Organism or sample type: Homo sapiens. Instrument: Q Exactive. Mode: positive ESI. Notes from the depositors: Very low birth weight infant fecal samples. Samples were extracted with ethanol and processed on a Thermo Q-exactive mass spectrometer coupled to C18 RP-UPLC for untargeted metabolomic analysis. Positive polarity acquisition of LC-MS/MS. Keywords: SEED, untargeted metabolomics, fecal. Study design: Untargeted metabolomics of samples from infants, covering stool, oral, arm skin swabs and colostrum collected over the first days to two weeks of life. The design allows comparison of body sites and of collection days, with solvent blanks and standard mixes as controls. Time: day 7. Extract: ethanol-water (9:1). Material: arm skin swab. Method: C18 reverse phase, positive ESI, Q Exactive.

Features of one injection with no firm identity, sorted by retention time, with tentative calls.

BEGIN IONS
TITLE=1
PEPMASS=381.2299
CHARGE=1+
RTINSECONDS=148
93.0700 3 C7H9+
95.0493 3 C6H7O+
95.0856 3 C7H11+
99.0442 3 C5H7O2+
107.0856 3 C8H11+
109.0649 3 C7H9O+
125.0961 4
307.1517 5
323.1845 3 C18H27O5+ (C3H6O lost)
381.2271 100 C21H33O6+ precursor
END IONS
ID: Tentative composition C21H33O6+.

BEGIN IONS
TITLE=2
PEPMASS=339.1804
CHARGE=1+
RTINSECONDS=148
99.0442 13 C5H7O2+
109.0650 12 C7H9O+
123.0805 11
125.0962 13
135.0806 9 C9H11O+
153.0911 10 C9H13O2+
170.0812 9
321.1694 9 C18H25O5+ (H2O lost)
321.2164 25
339.1795 100 C18H27O6+ precursor
END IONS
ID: Composition C18H27O6+; not identified further. A better scan would help confirm this.

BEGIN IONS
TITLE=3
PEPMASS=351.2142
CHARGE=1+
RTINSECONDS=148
99.0441 1 C5H7O2+
105.0336 2 C7H5O+
109.0649 2 C7H9O+
149.0598 1 C9H9O2+
235.0943 8 C11H16NaO4+
251.1252 3 C12H20NaO4+
293.1356 2 C14H22NaO5+ (C4H10 lost)
333.2029 6 C18H30NaO4+ (H2O lost)
334.2048 1
351.2146 100 C18H32NaO5+ precursor
END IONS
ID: Tentative composition C18H32NaO5+.

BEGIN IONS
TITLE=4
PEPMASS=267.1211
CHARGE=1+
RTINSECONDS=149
99.0442 11 C5H7O2+
105.0336 14 C7H5O+
171.1169 9
189.1275 9
191.1067 11 C12H15O2+ (H5NaO3 lost)
209.1175 9 C12H17O3+ (H3NaO2 lost)
231.1381 13
249.1486 13
249.1965 18
267.1200 100 C12H20NaO5+ precursor
END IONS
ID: Tentative composition C12H20NaO5+.

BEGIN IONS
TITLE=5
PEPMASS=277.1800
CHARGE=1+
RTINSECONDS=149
81.0701 41 C6H9+
93.0700 29 C7H9+
109.1013 70 C8H13+
123.1168 73 C9H15+
125.0598 100 C7H9O2+
133.1012 43 C10H13+
137.0961 37 C9H13O+
187.1329 68 C10H19O3+ (C7H6 lost)
232.1696 49
243.1591 100
END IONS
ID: Composition C17H25O3+; not identified further.

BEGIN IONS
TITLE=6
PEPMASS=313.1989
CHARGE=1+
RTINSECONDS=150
71.0495 58 C4H7O+
93.0700 51 C7H9+
95.0856 69 C7H11+
107.0856 48 C8H11+
125.0597 52 C7H9O2+
127.1118 51 C8H15O+
149.1326 67 C11H17+
167.1432 100 C11H19O+
209.1174 52 C12H17O3+
277.1793 67 C17H25O3+ (2 H2O lost)
END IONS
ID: C17H29O5+; most likely C17H28O5 as [M+H]+. No structure assigned.

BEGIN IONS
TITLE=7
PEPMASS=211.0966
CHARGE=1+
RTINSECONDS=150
105.0336 59 C7H5O+
106.0369 4
149.0599 100 C9H9O2+ (C2H6O2 lost)
150.0632 11
END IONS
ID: [M+H]+ of C11H14O4; a weak lead is 2-(2-Hydroxyethoxy)ethyl benzoate, O=C(OCCOCCO)c1ccccc1 or something close to it. Likely class: Benzene and substituted derivatives.
Structure candidates for C11H14O4 [M+H]+, most likely first: 2-(2-Hydroxyethoxy)ethyl benzoate, O=C(OCCOCCO)c1ccccc1 (0.44); not listed (0.56)

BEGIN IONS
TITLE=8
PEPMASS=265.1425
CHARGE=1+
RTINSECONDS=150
93.0700 13 C7H9+
99.0442 14 C5H7O2+
107.0857 12 C8H11+
119.0857 14 C9H11+
125.0962 14
161.0963 13 C11H13O+
189.1121 17 C9H17O4+ (C6H4 lost)
205.1225 13 C13H17O2+ (C2H4O2 lost)
247.1331 21 C15H19O3+ (H2O lost)
265.1413 100 C15H21O4+ precursor
END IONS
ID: Composition C15H21O4+; not identified further. A better scan would help confirm this.

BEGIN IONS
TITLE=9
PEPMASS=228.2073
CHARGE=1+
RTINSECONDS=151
95.0493 39 C6H7O+
99.0442 41
107.0856 46 C8H11+
109.1013 100 C8H13+
123.0806 51
125.0962 75
133.1013 62
149.0600 72
151.1120 91
175.1119 49
END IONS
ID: Tentative composition C12H26N3O+. A better scan would help confirm this.

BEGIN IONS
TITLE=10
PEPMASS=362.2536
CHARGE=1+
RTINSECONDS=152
81.0701 48 C6H9+
99.0442 68 C5H7O2+
101.0599 81 C5H9O2+
107.0857 56 C8H11+
109.0649 46 C7H9O+
123.0806 52
125.0962 79
167.0705 100 C9H11O3+
291.1947 68 C18H27O3+ (H9NO3 lost)
309.2050 62 C18H29O4+ (2 H2O + NH3 lost)
END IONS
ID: [M+NH4]+ of C18H32O6; a weak lead is delta14-9-PhytoF, CCC(O)C=CC(O)C1CC(O)C(CCCCCCCC(=O)O)O1 or something close to it.
Structure candidates for C18H32O6 [M+NH4]+, most likely first: delta14-9-PhytoF, CCC(O)C=CC(O)C1CC(O)C(CCCCCCCC(=O)O)O1 (0.07); FA 18:2+4O, CCC(O)C1CC(O)C(C=CC(O)CCCCCCCC(=O)O)O1 (0.04); delta10-13-PhytoF, CCC1OC(C(O)C=CC(O)CCCCCCCC(=O)O)CC1O (0.03); not listed (0.86)

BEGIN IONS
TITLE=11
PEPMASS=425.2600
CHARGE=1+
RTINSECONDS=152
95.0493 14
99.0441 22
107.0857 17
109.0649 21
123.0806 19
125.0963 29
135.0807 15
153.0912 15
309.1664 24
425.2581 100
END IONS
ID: By mass alone: 107.0857 C8H11+. No confident formula. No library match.

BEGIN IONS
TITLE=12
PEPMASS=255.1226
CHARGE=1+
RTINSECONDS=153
71.0495 5 C4H7O+
105.0336 19 C7H5O+
141.0911 5 C8H13O2+
149.0599 100 C9H9O2+
150.0632 11
169.0861 17 C9H13O3+ (C4H6O2 lost)
209.1537 3
END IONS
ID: [M+H]+ of C13H18O5; best candidate, uncertain: 2-[2-(2-hydroxyethoxy)ethoxy]ethyl benzoate, O=C(OCCOCCOCCO)c1ccccc1. Likely class: Benzene and substituted derivatives.
Structure candidates for C13H18O5 [M+H]+, most likely first: 2-[2-(2-hydroxyethoxy)ethoxy]ethyl benzoate, O=C(OCCOCCOCCO)c1ccccc1 (0.62); not listed (0.38)

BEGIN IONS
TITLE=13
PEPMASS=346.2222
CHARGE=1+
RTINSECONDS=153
60.0449 100
99.0805 7 C6H11O+
107.0856 8 C8H11+
125.0962 13
155.1068 11 C9H15O2+
160.1334 10 C8H18NO2+
173.1177 10 C9H17O3+
211.1329 10 C12H19O3+
225.1123 10
311.1852 10 C17H27O5+ (H2O + NH3 lost)
END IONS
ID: Tentative composition C17H32NO6+. A better scan would help confirm this.

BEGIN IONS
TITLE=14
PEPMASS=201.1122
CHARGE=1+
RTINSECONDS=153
57.0340 8 C3H5O+
81.0701 17 C6H9+
85.0286 8 C4H5O2+
95.0856 31 C7H11+
99.0442 7 C5H7O2+
99.0806 6 C6H11O+
113.0962 100 C7H13O+ (C3H4O3 lost)
114.0995 9
123.0805 22
141.0911 53 C8H13O2+ (C2H4O2 lost)
END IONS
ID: C10H17O4+; most likely C10H16O4 as [M+H]+. No structure assigned.

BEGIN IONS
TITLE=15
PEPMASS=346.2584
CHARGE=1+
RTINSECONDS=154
60.0449 100
107.0856 8 C8H11+
125.0961 12
155.1068 9 C9H15O2+
160.1333 10 C8H18NO2+
173.1175 11 C9H17O3+
211.1329 8
225.1124 9
311.1849 10
346.2595 16 C18H36NO5+ precursor
END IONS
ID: Tentative composition C18H36NO5+. A better scan would help confirm this.

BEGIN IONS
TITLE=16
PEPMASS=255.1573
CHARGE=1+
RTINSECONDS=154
71.0495 10 C4H7O+
105.0336 17 C7H5O+
123.0805 10
141.0911 21 C8H13O2+
149.0599 100
150.0632 10
151.0755 8 C9H11O2+
169.0861 78 C9H13O3+ (C5H10O lost)
170.0894 8
209.1538 13 C13H21O2+ (CH2O2 lost)
END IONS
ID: C14H23O4+; most likely C14H22O4 as [M+H]+. No structure assigned.

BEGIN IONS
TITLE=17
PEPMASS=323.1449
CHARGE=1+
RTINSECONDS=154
99.0442 7 C5H7O2+
109.0649 5 C7H9O+
123.0805 4
125.0962 5
135.0805 7 C9H11O+
151.1230 7
259.0850 7
305.1742 5
306.2067 6
323.1466 100 C15H24NaO6+ precursor
END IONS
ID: Composition C15H24NaO6+; not identified further. This ion alone may not settle the call.

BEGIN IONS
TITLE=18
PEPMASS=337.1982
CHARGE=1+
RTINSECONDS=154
69.0339 9 C4H5O+
97.0285 10 C5H5O2+
107.0493 61 C7H7O+
158.9967 12
185.0390 22
249.0282 8
251.0935 14
291.0382 11
317.1145 26
337.1975 100 C17H30NaO5+ precursor
END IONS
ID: Tentative composition C17H30NaO5+.

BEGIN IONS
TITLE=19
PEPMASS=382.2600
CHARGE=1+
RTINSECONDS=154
99.0442 6 C5H7O2+
107.0856 3 C8H11+
123.0417 6
123.0805 3
125.0962 3
267.1205 4
290.2111 36 C18H28NO2+ (C3H8O3 lost)
291.2156 7
308.2217 5 C18H30NO3+ (C3H6O2 lost)
382.2596 100 C21H36NO5+ precursor
END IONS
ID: Tentative composition C21H36NO5+.

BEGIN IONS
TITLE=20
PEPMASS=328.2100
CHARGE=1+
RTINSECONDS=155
71.0495 63 C4H7O+
81.0701 75 C6H9+
93.0700 71 C7H9+
95.0856 96 C7H11+
99.0442 93 C5H7O2+
107.0856 85 C8H11+
123.0805 97
125.0961 100
127.0754 66 C7H11O2+
155.1068 63 C9H15O2+
END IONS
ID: Tentative composition C17H30NO5+. A better scan would help confirm this.

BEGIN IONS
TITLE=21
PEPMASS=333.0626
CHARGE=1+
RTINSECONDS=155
99.0441 9 C5H7O2+
107.0855 10 C8H11+
109.0649 16 C7H9O+
125.0962 18
149.0599 44 C9H9O2+
167.0706 9 C9H11O3+
183.1018 10 C11H14NNa+•
269.1747 9
279.1949 20
333.0628 100 C12H14N4NaO4S+ precursor
END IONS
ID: [M+Na]+ of C12H14N4O4S; probably Sulfadimethoxine, COc1cc(NS(=O)(=O)c2ccc(N)cc2)nc(OC)n1 or a near isomer. This ion alone may not settle the call.

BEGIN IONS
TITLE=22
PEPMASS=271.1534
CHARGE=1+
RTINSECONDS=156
81.0701 15 C6H9+
91.0543 15 C7H7+
107.0856 20 C8H11+
109.1013 35 C8H13+
133.1013 63 C10H13+
139.0754 24 C8H11O2+
151.1119 42 C10H15O+
219.1382 16
237.1487 100
271.1537 29 C14H23O5+ precursor
END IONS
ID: Tentative composition C14H23O5+. A better scan would help confirm this.

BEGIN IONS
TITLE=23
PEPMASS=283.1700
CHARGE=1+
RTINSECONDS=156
93.0700 6 C7H9+
99.0441 17 C5H7O2+
107.0492 100 C7H7O+
108.0525 8
133.0648 7 C9H9O+
147.0804 7 C10H11O+
189.1274 10 C13H17O+ (C6H6O lost)
205.1224 5 C13H17O2+ (C6H6 lost)
247.1326 7
265.1429 18
END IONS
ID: Tentative composition C19H23O2+.

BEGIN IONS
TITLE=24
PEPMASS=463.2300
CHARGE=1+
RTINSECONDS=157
59.0497 56 C3H7O+
99.0441 39 C5H7O2+
107.0492 100 C7H7O+
107.0855 37 C8H11+
109.0650 35 C7H9O+
123.0805 37
125.0962 65
189.1122 36 C9H17O4+
227.1277 85 C12H19O4+
245.1381 47 C12H21O5+
END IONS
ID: C25H35O8+; most likely C25H34O8 as [M+H]+. No structure assigned. A better scan would help confirm this.

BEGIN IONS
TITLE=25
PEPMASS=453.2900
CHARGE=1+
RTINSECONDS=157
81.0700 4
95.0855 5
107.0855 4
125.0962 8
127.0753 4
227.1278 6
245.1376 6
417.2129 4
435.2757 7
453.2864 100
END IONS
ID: By mass alone: 107.0855 C8H11+, 95.0855 C7H11+, 81.0700 C6H9+. Tentative formulas, best first: C23H41N4O3S+ (95% of fragment height). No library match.

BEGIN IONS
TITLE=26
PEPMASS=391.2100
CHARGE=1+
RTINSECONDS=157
59.0496 18 C3H7O+
99.0441 10 C5H7O2+
107.0855 8 C8H11+
109.0648 8 C7H9O+
123.0804 10
125.0961 11
149.0234 23 C8H5O3+
213.1120 9 C11H17O4+
373.1975 11 C20H30NaO5+ (H2O lost)
391.2110 100 C20H32NaO6+ precursor
END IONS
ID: Tentative composition C20H32NaO6+. A better scan would help confirm this.

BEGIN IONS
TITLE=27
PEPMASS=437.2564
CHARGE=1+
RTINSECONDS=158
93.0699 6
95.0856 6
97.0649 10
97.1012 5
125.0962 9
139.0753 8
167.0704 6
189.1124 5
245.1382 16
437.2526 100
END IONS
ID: Tentative composition C24H38NO4S+. The selected precursor is its M+1 isotope peak.

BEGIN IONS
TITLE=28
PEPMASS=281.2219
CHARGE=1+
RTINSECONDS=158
95.0856 3 C7H11+
99.0441 3 C5H7O2+
107.0491 3 C7H7O+
109.0648 4 C7H9O+
127.1117 3 C8H15O+
211.0755 7
263.1645 3
263.2115 30 C16H27N2O+ (H2O lost)
264.2150 6
281.2219 100 C16H29N2O2+ precursor
END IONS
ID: C16H29N2O2+; most likely C16H28N2O2 as [M+H]+. No structure assigned.

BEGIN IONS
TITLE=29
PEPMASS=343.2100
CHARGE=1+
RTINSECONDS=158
59.0496 100 C3H7O+
71.0494 14 C4H7O+
99.0441 22 C5H7O2+
107.0855 12 C8H11+
125.0961 14
127.0753 12 C7H11O2+
163.0754 14 C10H11O2+
167.1431 14 C11H19O+
233.1536 16 C15H21O2+
291.1952 20
END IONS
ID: Tentative composition C18H31O6+.

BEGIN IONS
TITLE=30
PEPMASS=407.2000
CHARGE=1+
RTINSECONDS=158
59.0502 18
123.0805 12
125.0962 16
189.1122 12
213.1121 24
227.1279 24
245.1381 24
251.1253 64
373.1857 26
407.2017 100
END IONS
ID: By mass alone: 59.0502 C3H7O+. No confident formula. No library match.

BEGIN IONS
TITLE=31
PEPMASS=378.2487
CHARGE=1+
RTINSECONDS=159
55.0548 9 C4H7+
59.0496 100 C3H7O+
83.0493 10 C5H7O+
83.0857 11 C6H11+
99.0441 7 C5H7O2+
101.0598 9 C5H9O2+
107.0856 8 C8H11+
109.0649 6 C7H9O+
111.0805 7 C7H11O+
125.0961 11
END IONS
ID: C18H36NO7+; most likely C18H32O7 as [M+NH4]+. No structure assigned.

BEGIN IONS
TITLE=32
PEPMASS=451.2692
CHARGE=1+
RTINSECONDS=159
85.0650 7 C5H9O+
97.1012 7 C7H13+
125.0962 14
189.1122 9 C9H17O4+
227.1278 17 C12H19O4+
245.1380 13 C12H21O5+
251.1249 7
335.1463 15
417.2098 9
451.2668 100 C25H39O7+ precursor
END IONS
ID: Tentative composition C25H39O7+. A better scan would help confirm this.

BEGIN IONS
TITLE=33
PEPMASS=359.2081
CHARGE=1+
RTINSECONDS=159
59.0496 77 C3H7O+
71.0495 52 C4H7O+
83.0857 60 C6H11+
97.1012 46 C7H13+
99.0441 57 C5H7O2+
107.0855 65 C8H11+
109.0648 41 C7H9O+
125.0961 100
143.0703 45 C7H11O3+
143.1067 67 C8H15O2+
END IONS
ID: C18H31O7+; most likely C18H30O7 as [M+H]+. No structure assigned.

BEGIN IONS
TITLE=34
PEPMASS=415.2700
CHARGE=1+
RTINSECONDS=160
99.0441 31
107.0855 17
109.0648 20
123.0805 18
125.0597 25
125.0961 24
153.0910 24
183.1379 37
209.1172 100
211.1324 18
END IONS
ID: Tentative formulas, best first: C22H39O7+ (96% of fragment height); C23H35N4O3+ (96% of fragment height). If right, neutral C22H38O7, [M+H]+. Assuming C22H39O7+: peaks explained: 211.1324 C12H19O3+, 209.1172 C12H17O3+, 183.1379 C11H19O2+, 153.0910 C9H13O2+, 125.0597 C7H9O2+, 109.0648 C7H9O+, 107.0855 C8H11+, 99.0441 C5H7O2+. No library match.
